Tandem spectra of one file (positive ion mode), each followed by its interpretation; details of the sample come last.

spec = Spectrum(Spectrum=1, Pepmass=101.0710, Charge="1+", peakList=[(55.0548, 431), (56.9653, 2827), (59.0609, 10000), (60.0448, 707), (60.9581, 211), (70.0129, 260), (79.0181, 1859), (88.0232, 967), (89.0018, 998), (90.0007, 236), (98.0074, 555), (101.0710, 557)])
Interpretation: Ion formula probably C4H9N2O+. This spectrum alone may not be enough to confirm it. (p = 0.83). Observed at 103 s.
Peaks:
  59.0609: C2H7N2+ loss of C2H2O
  60.0448: C2H6NO+ loss of C2H3N
  101.0710: C4H9N2O+ precursor

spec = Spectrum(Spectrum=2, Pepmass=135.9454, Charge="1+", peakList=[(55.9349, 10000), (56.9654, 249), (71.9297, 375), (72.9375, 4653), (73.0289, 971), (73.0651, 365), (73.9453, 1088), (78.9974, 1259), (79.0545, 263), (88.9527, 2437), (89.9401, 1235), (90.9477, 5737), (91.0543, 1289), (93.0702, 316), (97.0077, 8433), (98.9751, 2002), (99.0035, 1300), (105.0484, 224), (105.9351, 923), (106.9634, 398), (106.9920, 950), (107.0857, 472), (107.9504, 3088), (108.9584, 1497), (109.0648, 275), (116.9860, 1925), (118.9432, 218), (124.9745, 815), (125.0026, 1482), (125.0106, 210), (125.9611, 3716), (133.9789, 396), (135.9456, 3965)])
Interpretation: Mass differences fit CO to 107.9504, CH2O2 to 89.9401. Observed at 96 s.

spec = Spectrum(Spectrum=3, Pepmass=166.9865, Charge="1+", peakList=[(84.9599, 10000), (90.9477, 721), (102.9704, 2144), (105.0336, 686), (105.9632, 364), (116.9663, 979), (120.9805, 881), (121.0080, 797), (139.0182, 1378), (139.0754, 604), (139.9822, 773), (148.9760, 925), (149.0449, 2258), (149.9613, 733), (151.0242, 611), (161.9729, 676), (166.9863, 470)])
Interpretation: Reads as inorganic or metal-containing ion. (p = 0.80). Observed at 87 s.

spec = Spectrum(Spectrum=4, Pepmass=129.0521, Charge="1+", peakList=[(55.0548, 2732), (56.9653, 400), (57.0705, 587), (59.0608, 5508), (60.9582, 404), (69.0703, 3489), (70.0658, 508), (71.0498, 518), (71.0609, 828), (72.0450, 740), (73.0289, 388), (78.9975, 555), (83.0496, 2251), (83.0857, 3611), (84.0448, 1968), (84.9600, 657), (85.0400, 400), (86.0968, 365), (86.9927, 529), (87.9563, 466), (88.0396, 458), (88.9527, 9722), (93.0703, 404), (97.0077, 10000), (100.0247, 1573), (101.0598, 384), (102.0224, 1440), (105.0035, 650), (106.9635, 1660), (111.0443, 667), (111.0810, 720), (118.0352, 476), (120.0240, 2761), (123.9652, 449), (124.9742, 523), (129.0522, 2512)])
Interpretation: Ion formula probably C4H10NaO3+. This spectrum alone may not be enough to confirm it. Much of the strong signal is not assigned to this ion. Observed at 99 s.

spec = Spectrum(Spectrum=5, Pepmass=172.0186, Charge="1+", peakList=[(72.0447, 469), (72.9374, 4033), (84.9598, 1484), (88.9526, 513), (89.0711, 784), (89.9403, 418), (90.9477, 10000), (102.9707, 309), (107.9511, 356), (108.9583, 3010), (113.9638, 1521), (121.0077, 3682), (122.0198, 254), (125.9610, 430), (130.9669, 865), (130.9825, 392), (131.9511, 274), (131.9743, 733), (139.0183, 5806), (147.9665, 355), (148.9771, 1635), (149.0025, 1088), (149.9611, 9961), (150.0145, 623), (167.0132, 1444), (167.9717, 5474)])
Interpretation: Reads as inorganic or metal-containing ion. (p = 0.80). Observed at 99 s.

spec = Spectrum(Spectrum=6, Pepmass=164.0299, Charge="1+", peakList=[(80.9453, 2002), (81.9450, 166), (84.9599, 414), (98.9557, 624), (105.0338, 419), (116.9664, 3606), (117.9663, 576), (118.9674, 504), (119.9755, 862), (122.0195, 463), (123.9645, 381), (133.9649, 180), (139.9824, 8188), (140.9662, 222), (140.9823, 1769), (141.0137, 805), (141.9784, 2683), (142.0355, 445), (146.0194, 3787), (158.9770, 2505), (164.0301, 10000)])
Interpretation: Reads as inorganic or metal-containing ion. (p = 0.65). Observed at 98 s.

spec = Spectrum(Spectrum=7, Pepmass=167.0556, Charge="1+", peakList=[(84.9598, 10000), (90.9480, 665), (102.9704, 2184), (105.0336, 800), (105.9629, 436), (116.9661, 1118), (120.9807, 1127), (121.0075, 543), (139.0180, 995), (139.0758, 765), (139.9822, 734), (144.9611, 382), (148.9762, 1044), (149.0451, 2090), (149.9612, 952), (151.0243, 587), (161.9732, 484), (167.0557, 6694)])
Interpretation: Ion formula probably C6H7N4O2+. This spectrum alone may not be enough to confirm it. Much of the strong signal is not assigned to this ion. Observed at 93 s.

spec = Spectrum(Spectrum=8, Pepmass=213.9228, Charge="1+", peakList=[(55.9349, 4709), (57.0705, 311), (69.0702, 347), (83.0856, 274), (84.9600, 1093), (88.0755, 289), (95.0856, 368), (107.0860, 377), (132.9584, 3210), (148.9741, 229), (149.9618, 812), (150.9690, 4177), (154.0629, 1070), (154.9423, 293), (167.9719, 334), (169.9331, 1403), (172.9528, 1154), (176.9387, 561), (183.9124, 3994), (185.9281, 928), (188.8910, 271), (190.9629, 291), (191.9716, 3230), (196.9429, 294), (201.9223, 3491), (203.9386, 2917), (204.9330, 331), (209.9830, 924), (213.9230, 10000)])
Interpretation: Reads as inorganic or metal-containing ion. (p = 0.80). Observed at 90 s.

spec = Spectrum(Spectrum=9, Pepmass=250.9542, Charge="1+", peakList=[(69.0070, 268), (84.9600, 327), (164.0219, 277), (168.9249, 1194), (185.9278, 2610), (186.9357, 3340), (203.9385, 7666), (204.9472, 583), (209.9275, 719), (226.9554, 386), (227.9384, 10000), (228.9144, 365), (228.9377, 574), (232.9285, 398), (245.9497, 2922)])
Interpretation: Reads as inorganic or metal-containing ion. (p = 0.80). Observed at 99 s.

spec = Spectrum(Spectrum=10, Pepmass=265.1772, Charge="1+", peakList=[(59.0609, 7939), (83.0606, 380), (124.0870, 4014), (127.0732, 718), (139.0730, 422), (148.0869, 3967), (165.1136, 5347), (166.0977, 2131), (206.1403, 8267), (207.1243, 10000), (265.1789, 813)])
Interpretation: Unassigned. Observed at 103 s.

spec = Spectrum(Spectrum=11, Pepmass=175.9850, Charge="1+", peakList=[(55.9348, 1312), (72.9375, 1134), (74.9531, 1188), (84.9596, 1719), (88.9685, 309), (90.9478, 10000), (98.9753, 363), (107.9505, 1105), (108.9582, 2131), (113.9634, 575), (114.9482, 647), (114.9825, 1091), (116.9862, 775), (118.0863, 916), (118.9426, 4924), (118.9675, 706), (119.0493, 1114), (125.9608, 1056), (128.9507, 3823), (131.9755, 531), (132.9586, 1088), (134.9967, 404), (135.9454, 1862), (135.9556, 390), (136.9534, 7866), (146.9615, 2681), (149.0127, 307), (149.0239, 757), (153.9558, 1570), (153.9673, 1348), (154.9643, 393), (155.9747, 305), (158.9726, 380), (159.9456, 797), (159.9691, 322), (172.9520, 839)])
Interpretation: Reads as inorganic or metal-containing ion. (p = 0.65). Observed at 88 s.

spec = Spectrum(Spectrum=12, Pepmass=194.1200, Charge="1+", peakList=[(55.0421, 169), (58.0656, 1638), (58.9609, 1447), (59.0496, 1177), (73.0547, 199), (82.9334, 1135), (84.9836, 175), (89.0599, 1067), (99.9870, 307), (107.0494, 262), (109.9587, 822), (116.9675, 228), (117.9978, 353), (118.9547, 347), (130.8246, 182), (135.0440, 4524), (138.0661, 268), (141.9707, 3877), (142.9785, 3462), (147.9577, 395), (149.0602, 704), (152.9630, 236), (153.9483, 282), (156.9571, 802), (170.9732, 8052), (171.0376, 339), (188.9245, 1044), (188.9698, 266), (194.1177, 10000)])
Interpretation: Ion C11H16NO2+, likely [M+H]+ of C11H15NO2; structure open. Observed at 102 s.

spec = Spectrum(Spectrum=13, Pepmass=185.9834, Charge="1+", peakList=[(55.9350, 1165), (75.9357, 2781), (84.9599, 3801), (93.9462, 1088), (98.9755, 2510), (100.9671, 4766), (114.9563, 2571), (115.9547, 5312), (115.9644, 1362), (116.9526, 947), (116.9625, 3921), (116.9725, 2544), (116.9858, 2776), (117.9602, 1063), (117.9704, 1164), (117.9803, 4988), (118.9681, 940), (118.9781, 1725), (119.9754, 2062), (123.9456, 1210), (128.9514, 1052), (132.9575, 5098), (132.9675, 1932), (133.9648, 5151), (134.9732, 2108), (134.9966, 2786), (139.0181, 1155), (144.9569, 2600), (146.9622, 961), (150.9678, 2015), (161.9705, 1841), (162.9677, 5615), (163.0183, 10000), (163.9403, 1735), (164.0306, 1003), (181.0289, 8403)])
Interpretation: Reads as inorganic or metal-containing ion. (p = 0.80). Observed at 98 s.

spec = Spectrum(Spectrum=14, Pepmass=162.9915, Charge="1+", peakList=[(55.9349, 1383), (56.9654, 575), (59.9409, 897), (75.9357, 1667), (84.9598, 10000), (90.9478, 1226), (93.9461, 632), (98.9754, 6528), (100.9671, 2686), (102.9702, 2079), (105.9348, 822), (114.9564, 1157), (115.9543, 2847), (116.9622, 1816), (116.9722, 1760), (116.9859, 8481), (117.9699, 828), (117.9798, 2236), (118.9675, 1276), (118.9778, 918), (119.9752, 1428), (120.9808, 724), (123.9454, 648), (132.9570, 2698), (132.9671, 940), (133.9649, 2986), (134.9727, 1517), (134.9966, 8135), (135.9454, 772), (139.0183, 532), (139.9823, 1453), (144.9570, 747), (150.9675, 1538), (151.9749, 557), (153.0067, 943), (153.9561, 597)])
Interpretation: Reads as inorganic or metal-containing ion. (p = 0.65). Observed at 91 s.

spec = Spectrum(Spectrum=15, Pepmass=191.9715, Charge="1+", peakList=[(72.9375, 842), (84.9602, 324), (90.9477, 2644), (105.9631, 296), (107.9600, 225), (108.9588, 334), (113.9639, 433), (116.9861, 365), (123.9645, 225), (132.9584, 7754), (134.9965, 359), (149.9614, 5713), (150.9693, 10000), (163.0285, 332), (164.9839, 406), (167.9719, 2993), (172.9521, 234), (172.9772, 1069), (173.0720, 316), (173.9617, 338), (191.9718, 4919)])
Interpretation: Reads as inorganic or metal-containing ion. (p = 0.80). Observed at 84 s.

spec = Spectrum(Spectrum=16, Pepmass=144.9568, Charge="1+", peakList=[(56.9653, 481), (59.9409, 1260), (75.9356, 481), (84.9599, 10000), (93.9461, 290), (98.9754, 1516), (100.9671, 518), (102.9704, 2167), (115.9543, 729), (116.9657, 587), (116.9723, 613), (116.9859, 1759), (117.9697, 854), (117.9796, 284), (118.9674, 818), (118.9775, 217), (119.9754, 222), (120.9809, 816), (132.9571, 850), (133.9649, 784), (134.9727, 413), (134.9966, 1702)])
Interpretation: Reads as inorganic or metal-containing ion. (p = 0.80). Observed at 85 s.

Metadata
MS platform: Q-Exactive plus
Run type: blank
Dataset: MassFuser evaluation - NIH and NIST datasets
